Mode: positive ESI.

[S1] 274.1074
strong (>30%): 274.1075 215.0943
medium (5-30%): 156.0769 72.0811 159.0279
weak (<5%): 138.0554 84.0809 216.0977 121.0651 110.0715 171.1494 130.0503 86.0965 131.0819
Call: Small ions: 156.0769 C6H10N3O2+, 138.0554 C7H8NO2+, 131.0819 C5H11N2O2+, 130.0503 C5H8NO3+, 121.0651 C8H9O+, 110.0715 C5H8N3+, 86.0965 C5H12N+, 84.0809 C5H10N+, 72.0811 C4H10N+. Formula candidates: C15H16NO4+ (65% of fragment height). Eluted at 0.4 min.

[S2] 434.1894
strong (>30%): 434.1894 [C17H32N5O4S2+ precursor] 169.0974 [C8H13N2O2+] 201.0698
medium (5-30%): 72.0811 [C4H10N+] 127.0869 [C6H11N2O+] 137.0462 323.1572 [C12H27N4O2S2+] 84.0809 [C5H10N+] 70.0655 [C4H8N+] 416.1790 [C17H30N5O3S2+ loss of H2O] 112.1123 [C7H14N+] 257.1973 [C12H25N4O2+] 306.1306 [C12H24N3O2S2+] 183.1133 [C9H15N2O2+]
Call: Ion C17H32N5O4S2+, likely [M+H]+ of C17H31N5O4S2; structure open. Likely class: Carboxylic acids and derivatives. Estimated probability 0.86. Eluted at 0.4 min.

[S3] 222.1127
strong (>30%): 222.1126 [C12H16NO3+ precursor] 206.0932
medium (5-30%): 112.0507 178.0865 [C10H12NO2+ loss of C2H4O] 176.1073 [C11H14NO+ loss of CH2O2] 206.0822 [C11H12NO3+ loss of CH4] 108.0445 [C6H6NO+] 164.0820 87.0442 [C4H7O2+]
weak (<5%): 194.1182 [C11H16NO2+ loss of CO] 72.0811 [C4H10N+] 206.0456 101.0599 [C5H9O2+] 84.0809 [C5H10N+]
Call: Best ion formula, uncertain: C12H16NO3+. Estimated probability 0.81. Eluted at 0.4 min.

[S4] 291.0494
strong (>30%): 86.0966 175.0021 237.1600 84.0810 [C5H10N+] 157.1338 126.0917 [C7H12NO+] 200.0494 72.0811 [C4H10N+] 81.0337 [C5H5O+]
medium (5-30%): 70.0655 [C4H8N+] 130.0867 164.1072 175.0229 160.0606 [C6H10NO4+]
Call: Best ion formula, uncertain: C10H12KN4O4+. Estimated probability 0.76. Eluted at 0.4 min.

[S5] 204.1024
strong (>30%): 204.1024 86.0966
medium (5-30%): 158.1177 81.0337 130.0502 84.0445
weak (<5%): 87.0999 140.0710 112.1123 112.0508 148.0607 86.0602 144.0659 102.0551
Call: Best ion formula, uncertain: C12H14NO2+. A better scan would help confirm this. Eluted at 0.4 min.

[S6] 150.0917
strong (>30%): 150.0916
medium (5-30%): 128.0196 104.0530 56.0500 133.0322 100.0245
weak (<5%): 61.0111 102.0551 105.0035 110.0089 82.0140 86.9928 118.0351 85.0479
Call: Best ion formula, uncertain: C9H12NO+. This ion alone may not settle the call. Eluted at 0.4 min.

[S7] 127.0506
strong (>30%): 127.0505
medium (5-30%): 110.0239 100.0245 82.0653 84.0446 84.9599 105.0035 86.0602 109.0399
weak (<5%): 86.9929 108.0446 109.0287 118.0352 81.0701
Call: [M+H]+ of C5H6N2O2; best candidate, uncertain: Thymine, Cc1cnc(O)nc1O. Eluted at 0.4 min.

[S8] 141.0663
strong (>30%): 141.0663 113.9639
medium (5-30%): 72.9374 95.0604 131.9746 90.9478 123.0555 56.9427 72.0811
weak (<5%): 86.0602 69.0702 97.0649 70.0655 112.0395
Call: Best ion formula, uncertain: C6H9N2O2+. Eluted at 0.4 min.

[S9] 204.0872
strong (>30%): 130.0502 [C5H8NO3+ loss of C3H6O2] 158.1177 84.0446 [C4H6NO+] 140.0710 [C7H10NO2+ loss of CH2O2 + H2O] 148.0607 [C5H10NO4+ loss of C3H4O] 81.0337 [C5H5O+]
medium (5-30%): 86.0602 [C4H8NO+] 102.0551 [C4H8NO2+] 86.0966 [C5H12N+] 144.0658 [C6H10NO3+ loss of C2H4O2] 168.0658 [C8H10NO3+ loss of 2 H2O] 112.1123 186.0765 [C8H12NO4+ loss of H2O] 112.0507
Call: Tentatively 2-(propanoylamino)pentanedioic acid, CCC(=O)NC(CCC(=O)O)C(=O)O or a related isomer (C8H13NO5, [M+H]+). Likely class: Carboxylic acids and derivatives. Estimated probability 0.58. Eluted at 0.4 min.
Ranked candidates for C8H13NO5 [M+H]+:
  2-(propanoylamino)pentanedioic acid, CCC(=O)NC(CCC(=O)O)C(=O)O 0.42
  not listed 0.58

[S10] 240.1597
strong (>30%): 240.1595 [C13H22NO3+ precursor]
medium (5-30%): 58.0656 [C3H8N+] 140.0346 [C6H6NO3+] 84.0809 [C5H10N+]
weak (<5%): 136.0761 [C8H10NO+] 222.1128 70.0654 [C4H8N+] 124.0760 [C7H10NO+] 223.1081 110.0714 84.0445 [C4H6NO+] 194.0819 222.0763 87.0442 [C4H7O2+]
Call: Ion C13H22NO3+, likely [M+H]+ of C13H21NO3; structure open. Estimated probability 0.86. Eluted at 0.5 min.
Ranked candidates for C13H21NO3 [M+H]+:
  Levomoprolol, COc1ccccc1OCC(O)CNC(C)C 0.12
  not listed 0.88

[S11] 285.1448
strong (>30%): 285.1447 [C13H21N2O5+ precursor]
medium (5-30%): 197.0926 [C9H13N2O3+ loss of C4H8O2] 241.0820 [C10H13N2O5+ loss of C3H8] 270.1212 [C12H18N2O5+•] 226.1313 [C11H18N2O3+•] 153.0409 116.0708 [C5H10NO2+]
weak (<5%): 72.0811 [C4H10N+] 198.0961 70.0655 [C4H8N+] 269.1133 [C12H17N2O5+ loss of CH4] 271.1248 84.0810 [C5H10N+] 195.1134 [C10H15N2O2+ loss of C3H6O3]
Call: Likely Palythene, CC=CN=C1CC(O)(CO)CC(NCC(=O)O)=C1OC (C13H20N2O5, [M+H]+). Likely class: Carboxylic acids and derivatives. Estimated probability 0.72. Eluted at 0.5 min.
Ranked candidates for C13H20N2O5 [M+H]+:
  Palythene, CC=CN=C1CC(O)(CO)CC(NCC(=O)O)=C1OC 0.72
  COC1=C(NCC(=O)O)CCCCCC1=NCC(=O)O 0.04
  not listed 0.24

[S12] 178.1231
strong (>30%): 178.1230 [C11H16NO+ precursor]
medium (5-30%): 160.0758
weak (<5%): 121.0889 [C8H11N+•] 161.0791 161.1074 107.0730 [C7H9N+•] 108.0809 [C7H10N+ loss of C4H6O] 84.0809 [C5H10N+ loss of C6H6O] 86.0965 [C5H12N+ loss of C6H4O] 120.0810 [C8H10N+ loss of C3H6O] 96.0445 [C5H6NO+ loss of C6H10] 135.1046 [C9H13N+•] 132.0810 [C9H10N+ loss of C2H6O] 105.0701 [C8H9+ loss of C3H7NO]
Call: Best ion formula, uncertain: C11H16NO+. Estimated probability 0.83. Eluted at 0.5 min.

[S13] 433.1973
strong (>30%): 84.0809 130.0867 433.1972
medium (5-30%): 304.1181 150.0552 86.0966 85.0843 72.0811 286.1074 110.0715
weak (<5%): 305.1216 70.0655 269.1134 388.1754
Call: Small ions: 130.0867 C6H12NO2+, 110.0715 C5H8N3+, 86.0966 C5H12N+, 84.0809 C5H10N+, 72.0811 C4H10N+. Commonly read as 84.0809 (lysine or pipecolate immonium), though other structures fit. Eluted at 0.5 min.

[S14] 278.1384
strong (>30%): 278.1388 [C15H20NO4+ precursor]
medium (5-30%): 81.0337 [C5H5O+] 84.0810 [C5H10N+] 260.0782 70.0655 [C4H8N+] 150.0587 130.0867 [C6H12NO2+] 232.0832 260.1495 104.0530 86.0966 [C5H12N+] 133.0322 114.1029 242.1390
Call: Best ion formula, uncertain: C15H20NO4+. A better scan would help confirm this. Estimated probability 0.77. Eluted at 0.5 min.

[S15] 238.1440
strong (>30%): 238.1439 [C13H20NO3+ precursor] 138.0918 [C8H12NO+]
medium (5-30%): 101.0599 [C5H9O2+] 120.0811 [C8H10N+] 55.0548 [C4H7+] 192.0659
weak (<5%): 152.0708 [C8H10NO2+ loss of C5H10O] 81.0337 [C5H5O+] 87.0442 [C4H7O2+] 220.0973 139.0950 83.0493 [C5H7O+] 124.0760 [C7H10NO+] 192.1023 [C11H14NO2+ loss of C2H6O]
Call: Ion C13H20NO3+, likely [M+H]+ of C13H19NO3; structure open. Estimated probability 0.74. Eluted at 0.5 min.

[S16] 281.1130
strong (>30%): 166.0865 [C9H12NO2+] 120.0811 [C8H10N+] 281.1132 [C13H17N2O5+ precursor] 72.0447 [C3H6NO+] 84.0809 [C5H10N+] 152.0709 [C8H10NO2+] 237.1235 [C12H17N2O3+ loss of CO2] 166.0727 136.0622
medium (5-30%): 264.0867 [C13H14NO5+ loss of NH3] 81.0337 [C5H5O+] 150.0777 263.1025 [C13H15N2O4+ loss of H2O] 85.0286 [C4H5O2+]
Call: Likely Asp-Phe, NC(CC(=O)O)C(=O)NC(Cc1ccccc1)C(=O)O or a close isomer (C13H16N2O5, [M+H]+). Estimated probability 0.87. Eluted at 0.5 min.
Ranked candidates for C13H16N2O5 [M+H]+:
  Asp-Phe, NC(CC(=O)O)C(=O)NC(Cc1ccccc1)C(=O)O 0.46
  H-phe-asp-oh, NC(Cc1ccccc1)C(=O)NC(CC(=O)O)C(=O)O 0.09
  beta-aspartyl-phenylalanine, NC(CC(=O)NC(Cc1ccccc1)C(=O)O)C(=O)O 0.05
  not listed 0.40

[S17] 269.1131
strong (>30%): 211.1081 [C10H15N2O3+ loss of C2H2O2] 269.1130 [C12H17N2O5+ precursor] 153.0410
medium (5-30%): 221.0922 [C11H13N2O3+ loss of CH4O2] 84.0810 [C5H10N+] 197.0927 [C9H13N2O3+ loss of C3H4O2] 212.1117 114.0552 [C5H8NO2+] 142.0867 [C7H12NO2+] 110.0715 223.1078 [C11H15N2O3+ loss of CH2O2] 70.0659 [C4H8N+] 183.1134 [C9H15N2O2+ loss of C3H2O3] 251.1026 [C12H15N2O4+ loss of H2O]
Call: Tentatively Ser-Tyr, NC(CO)C(=O)NC(Cc1ccc(O)cc1)C(=O)O or a related isomer (C12H16N2O5, [M+H]+). A better scan would help confirm this. Estimated probability 0.57. Eluted at 0.5 min.
Ranked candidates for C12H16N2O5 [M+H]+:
  Ser-Tyr, NC(CO)C(=O)NC(Cc1ccc(O)cc1)C(=O)O 0.57
  not listed 0.43

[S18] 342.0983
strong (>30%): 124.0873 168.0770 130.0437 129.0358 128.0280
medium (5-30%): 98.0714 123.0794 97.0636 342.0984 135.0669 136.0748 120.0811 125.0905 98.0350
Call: Small ions: 168.0770 C7H10N3O2+, 135.0669 C6H7N4+, 124.0873 C6H10N3+, 120.0811 C8H10N+, 98.0714 C4H8N3+, 98.0350 C3H4N3O+. Eluted at 0.5 min.

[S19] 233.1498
strong (>30%): 74.0603 [C3H8NO+] 132.1023 [C6H14NO2+]
medium (5-30%): 187.1445 [C9H19N2O2+ loss of CH2O2] 86.0965 [C5H12N+] 233.1496 [C10H21N2O4+ precursor] 56.0500 [C3H6N+] 215.1392 [C10H19N2O3+ loss of H2O] 101.0711 [C4H9N2O+]
weak (<5%): 58.0656 75.0637
Call: Ion C10H21N2O4+, likely [M+H]+ of C10H20N2O4; structure open. Likely class: Carboxylic acids and derivatives. Estimated probability 0.99. Eluted at 0.5 min.
Ranked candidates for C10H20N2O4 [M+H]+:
  Threonylleucine, CC(C)CC(NC(=O)C(N)C(C)O)C(=O)O 0.30
  Thr-Ile, CCC(C)C(NC(=O)C(N)C(C)O)C(=O)O 0.10
  not listed 0.60

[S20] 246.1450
strong (>30%): 212.0921 166.0865 [C9H12NO2+ loss of CH8N2O2] 141.1027 [C7H13N2O+] 86.0966 [C5H12N+] 187.1082 [C8H15N2O3+ loss of C2H5NO] 87.0554 [C3H7N2O+] 229.1185 [C10H17N2O4+ loss of NH3] 200.1399 [C9H18N3O2+ loss of CH2O2]
medium (5-30%): 132.1023 [C6H14NO2+] 116.0708 [C5H10NO2+] 69.0703 [C5H9+] 143.1183 [C7H15N2O+] 98.0238 [C4H4NO2+] 183.1133 [C9H15N2O2+ loss of CH5NO2]
Call: Ion C10H20N3O4+, likely [M+H]+ of C10H19N3O4; structure open. Estimated probability 0.97. Eluted at 0.5 min.
Ranked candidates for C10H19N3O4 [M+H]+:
  Asparaginyl-Isoleucine, CCC(C)C(NC(=O)C(N)CC(N)=O)C(=O)O 0.18
  Asn-Leu, CC(C)CC(NC(=O)C(N)CC(N)=O)C(=O)O 0.04
  not listed 0.78

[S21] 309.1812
strong (>30%): 84.0810 [C5H10N+] 180.1023 [C10H14NO2+] 309.1812 [C16H25N2O4+ precursor] 130.0867 [C6H12NO2+]
medium (5-30%): 264.1597 [C15H22NO3+ loss of CH3NO] 181.1056 85.0843
weak (<5%): 86.0966
Call: Best ion formula, uncertain: C16H25N2O4+. Estimated probability 0.68. Eluted at 0.5 min.

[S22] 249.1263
strong (>30%): 72.0811 [C4H10N+] 249.1228
medium (5-30%): 81.0337 [C5H5O+] 150.0587 [C5H12NO2S+ loss of C5H9NO] 137.0462 116.0709 [C5H10NO2+] 84.0810 [C5H10N+] 86.0966 [C5H12N+] 230.0483 70.0655 [C4H8N+] 55.0548 [C4H7+] 120.0810 [C8H10N+] 150.0917 [C9H12NO+ loss of CH9NO2S] 184.0431
Call: Tentatively met-val, CSCCC(N)C(=O)NC(C(=O)O)C(C)C or a related isomer (C10H20N2O3S, [M+H]+). A better scan would help confirm this. Estimated probability 0.50. Eluted at 0.5 min.
Ranked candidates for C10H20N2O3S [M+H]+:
  met-val, CSCCC(N)C(=O)NC(C(=O)O)C(C)C 0.50
  not listed 0.50

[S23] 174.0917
strong (>30%): 174.0918 [C11H12NO+ precursor]
medium (5-30%): 81.0337 [C5H5O+ loss of C6H7N]
weak (<5%): 86.0966 128.0710 131.1183 128.1073 145.1339 144.0812 [C10H10N+ loss of CH2O] 114.0916 127.0328 127.0393 146.0969
Call: Best ion formula, uncertain: C11H12NO+. Estimated probability 0.81. Eluted at 0.6 min.

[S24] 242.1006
strong (>30%): 242.1004 [C9H17NNaO5+ precursor] 86.0966 [C5H12N+] 197.1291 224.0916 84.0446 [C4H6NO+]
medium (5-30%): 98.0966 [C6H12N+] 132.1023 [C6H14NO2+] 129.0662 225.1234 84.0809 [C5H10N+] 180.1022 70.0655 [C4H8N+] 111.0443 [C6H7O2+] 100.1122 [C6H14N+]
Call: [M+Na]+ of C9H17NO5; best candidate, uncertain: pantothenic acid, CC(C)(CO)C(O)C(=O)NCCC(=O)O. Estimated probability 0.57. Eluted at 0.6 min.
Ranked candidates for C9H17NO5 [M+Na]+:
  pantothenic acid, CC(C)(CO)C(O)C(=O)NCCC(=O)O 0.57
  not listed 0.43

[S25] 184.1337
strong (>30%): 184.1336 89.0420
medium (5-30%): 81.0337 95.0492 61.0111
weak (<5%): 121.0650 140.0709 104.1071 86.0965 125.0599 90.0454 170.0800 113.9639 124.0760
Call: Best ion formula, uncertain: C10H18NO2+. May be an in-source fragment. Eluted at 0.6 min.

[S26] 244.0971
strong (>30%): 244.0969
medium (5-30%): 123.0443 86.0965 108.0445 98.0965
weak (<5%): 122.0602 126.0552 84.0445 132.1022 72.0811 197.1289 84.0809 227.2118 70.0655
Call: Best ion formula, uncertain: C14H14NO3+. Eluted at 0.6 min.

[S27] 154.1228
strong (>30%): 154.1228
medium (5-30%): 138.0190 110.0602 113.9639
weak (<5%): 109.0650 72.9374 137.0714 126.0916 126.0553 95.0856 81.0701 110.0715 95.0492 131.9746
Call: Best ion formula, uncertain: C9H16NO+. Eluted at 0.6 min.

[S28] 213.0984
strong (>30%): 185.1037 [C7H13N4O2+ loss of CO] 170.0801 [C6H10N4O2+•]
medium (5-30%): 168.0658 72.0811 [C4H10N+] 86.0965 [C5H12N+] 116.0708 [C5H10NO2+ loss of C3H3N3O] 186.1071 195.1134 167.0340 150.0552 196.0611 167.0704 168.1021 126.0553 [C6H8NO2+ loss of C2H5N3O]
Call: [M+H]+ of C8H12N4O3; best candidate, uncertain: CN(C=O)c1c(N)n(C)c(=O)n(C)c1=O. Estimated probability 0.53. Eluted at 0.7 min.
Ranked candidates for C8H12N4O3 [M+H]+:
  CN(C=O)c1c(N)n(C)c(=O)n(C)c1=O 0.53
  not listed 0.47

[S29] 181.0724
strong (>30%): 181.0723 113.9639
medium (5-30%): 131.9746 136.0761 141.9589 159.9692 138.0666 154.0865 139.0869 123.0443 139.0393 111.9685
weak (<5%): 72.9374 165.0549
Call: The ion is C7H9N4O2+. Some main peaks are unassigned, so the spectrum may be mixed. Eluted at 0.7 min.

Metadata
Source: Homo sapiens
Acquired on: Q Exactive
Preparation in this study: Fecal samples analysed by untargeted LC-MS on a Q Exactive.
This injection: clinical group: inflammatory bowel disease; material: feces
Dataset: IBD Stool Samples Metabolomics
Tags: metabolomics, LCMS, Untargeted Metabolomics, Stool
